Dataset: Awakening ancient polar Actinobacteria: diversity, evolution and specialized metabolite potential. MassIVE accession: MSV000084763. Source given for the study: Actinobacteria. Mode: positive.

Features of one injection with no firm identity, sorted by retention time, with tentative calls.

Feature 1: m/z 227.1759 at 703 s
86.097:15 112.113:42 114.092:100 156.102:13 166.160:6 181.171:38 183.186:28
Tentative composition C12H23N2O2+. Class: Carboxylic acids and derivatives. (p = 0.87).
Annotated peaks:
- 86.097 = C5H12N+
- 112.113 = C7H14N+
- 114.092 = C6H12NO+
- 156.102 = C8H14NO2+ loss of C4H9N
- 166.160 = C11H20N+ loss of CH3NO2
- 181.171 = C11H21N2+ loss of CH2O2
- 183.186 = C11H23N2+ loss of CO2

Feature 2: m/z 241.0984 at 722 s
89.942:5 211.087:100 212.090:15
Tentative composition C14H13N2O2+. This scan alone may not settle the call. (p = 0.76).
Annotated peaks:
- 211.087 = C13H11N2O+ loss of CH2O

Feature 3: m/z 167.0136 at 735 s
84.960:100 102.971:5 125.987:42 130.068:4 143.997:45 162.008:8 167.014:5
Likely inorganic or metal-containing ion. (p = 0.80)

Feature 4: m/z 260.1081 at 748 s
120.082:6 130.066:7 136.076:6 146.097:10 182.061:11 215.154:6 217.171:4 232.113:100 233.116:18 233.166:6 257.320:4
Losses from the precursor: CO to 232.113, C6H6 to 182.061. Tentative formulas, best first: C18H14NO+ (45% of fragment height). Under C18H14NO+: assigned ions: 232.113 C17H14N+, 182.061 C12H8NO+, 130.066 C9H8N+.

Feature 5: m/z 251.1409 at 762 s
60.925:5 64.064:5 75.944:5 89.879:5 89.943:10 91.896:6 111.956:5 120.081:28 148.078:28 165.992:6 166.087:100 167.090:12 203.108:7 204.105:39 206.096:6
Fragments with one fitting formula: 166.087 C9H12NO2+, 120.081 C8H10N+. Possible markers: 120.081 (phenylalanine immonium).

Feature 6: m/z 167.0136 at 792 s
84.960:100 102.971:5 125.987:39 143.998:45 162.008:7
Likely inorganic or metal-containing ion. (p = 0.80)

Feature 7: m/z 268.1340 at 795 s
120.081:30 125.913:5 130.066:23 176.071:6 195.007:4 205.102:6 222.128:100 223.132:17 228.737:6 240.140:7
Losses from the precursor: CH2O2 to 222.128. Tentative formulas, best first: C17H18NO2+ (44% of fragment height). Top candidate: [M+H]+ of C17H17NO2. Under C17H18NO2+: assigned ions: 222.128 C16H16N+, 205.102 C16H13+, 176.071 C10H10NO2+, 130.066 C9H8N+, 120.081 C8H10N+.

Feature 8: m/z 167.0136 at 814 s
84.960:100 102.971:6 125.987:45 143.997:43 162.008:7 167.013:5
Likely inorganic or metal-containing ion. (p = 0.80)

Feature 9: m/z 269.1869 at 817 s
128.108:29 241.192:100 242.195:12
Tentative composition C14H25N2O3+. (p = 0.68).
Annotated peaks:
- 128.108 = C7H14NO+
- 241.192 = C13H25N2O2+ loss of CO

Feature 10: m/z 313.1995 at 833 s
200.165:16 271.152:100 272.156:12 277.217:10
Losses from the precursor: C3H6 to 271.152.

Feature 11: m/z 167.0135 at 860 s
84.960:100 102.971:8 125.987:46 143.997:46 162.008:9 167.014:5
Likely inorganic or metal-containing ion. (p = 0.80)

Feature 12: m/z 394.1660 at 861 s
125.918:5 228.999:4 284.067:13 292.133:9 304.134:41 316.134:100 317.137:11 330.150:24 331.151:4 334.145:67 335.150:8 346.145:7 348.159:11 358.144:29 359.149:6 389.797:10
Ion C23H24NO5+, likely [M+H]+ of C23H23NO5; structure open. (p = 0.72).
Annotated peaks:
- 292.133 = C19H18NO2+
- 304.134 = C20H18NO2+ loss of C3H6O3
- 316.134 = C21H18NO2+ loss of C2H6O3
- 330.150 = C22H20NO2+ loss of CH2O2 + H2O
- 334.145 = C21H20NO3+ loss of C2H4O2
- 346.145 = C22H20NO3+ loss of CH4O2
- 348.159 = C22H22NO3+ loss of CH2O2
- 358.144 = C23H20NO3+ loss of 2 H2O

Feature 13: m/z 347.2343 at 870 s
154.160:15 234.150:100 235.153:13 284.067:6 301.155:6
Tentative formulas, best first: C20H31N2O3+ (36% of fragment height). Top candidate: [M+H]+ of C20H30N2O3. Under C20H31N2O3+: assigned ions: 234.150 C14H20NO2+, 154.160 C10H20N+.

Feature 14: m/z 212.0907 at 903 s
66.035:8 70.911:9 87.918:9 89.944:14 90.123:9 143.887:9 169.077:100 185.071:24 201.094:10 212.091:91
Ion C13H11N2O+, likely [M+H]+ of C13H10N2O; structure open. The selected precursor is its M+1 isotope peak. (p = 0.85)

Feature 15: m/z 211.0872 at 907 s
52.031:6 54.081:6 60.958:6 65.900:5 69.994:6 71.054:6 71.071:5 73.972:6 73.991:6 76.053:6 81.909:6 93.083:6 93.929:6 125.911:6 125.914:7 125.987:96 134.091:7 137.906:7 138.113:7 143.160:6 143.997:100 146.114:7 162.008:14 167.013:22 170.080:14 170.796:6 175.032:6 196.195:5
Composition C13H11N2O+; not identified further. This scan alone may not settle the call. Some main peaks are unassigned, so the spectrum may be mixed.

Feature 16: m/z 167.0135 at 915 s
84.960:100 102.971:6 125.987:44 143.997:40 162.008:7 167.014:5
Likely inorganic or metal-containing ion. (p = 0.80)

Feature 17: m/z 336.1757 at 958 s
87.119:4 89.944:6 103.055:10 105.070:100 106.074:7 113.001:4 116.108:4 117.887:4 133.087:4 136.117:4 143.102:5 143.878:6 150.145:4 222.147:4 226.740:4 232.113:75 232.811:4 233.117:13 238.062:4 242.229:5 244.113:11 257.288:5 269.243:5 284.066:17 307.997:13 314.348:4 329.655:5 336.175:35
Fragments with one fitting formula: 105.070 C8H9+, 103.055 C8H7+. Tentative formulas, best first: C25H22N+ (38% of fragment height).

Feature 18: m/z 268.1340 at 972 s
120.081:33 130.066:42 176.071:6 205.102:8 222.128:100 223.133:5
Ion C17H18NO2+, likely [M+H]+ of C17H17NO2; structure open. (p = 0.75).
Annotated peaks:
- 120.081 = C8H10N+
- 130.066 = C9H8N+
- 176.071 = C10H10NO2+ loss of C7H8
- 205.102 = C16H13+ loss of CH5NO2
- 222.128 = C16H16N+ loss of CH2O2
Ranked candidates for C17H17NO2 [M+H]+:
- 2-(1,3-dihydroisoindol-2-yl)-3-phenylpropanoic acid, O=C(O)C(Cc1ccccc1)N1Cc2ccccc2C1: 17%
- 1-benzyl-1,2,3,4-tetrahydroisoquinoline-3-carboxylic acid, O=C(O)C1Cc2ccccc2C(Cc2ccccc2)N1: 6%
- O=C(O)C(Cc1ccccc1)NC=Cc1ccccc1 (in silico): 3%
- none of these: 74%

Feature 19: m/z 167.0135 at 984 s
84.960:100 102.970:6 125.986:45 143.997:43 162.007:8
Likely inorganic or metal-containing ion. (p = 0.80)
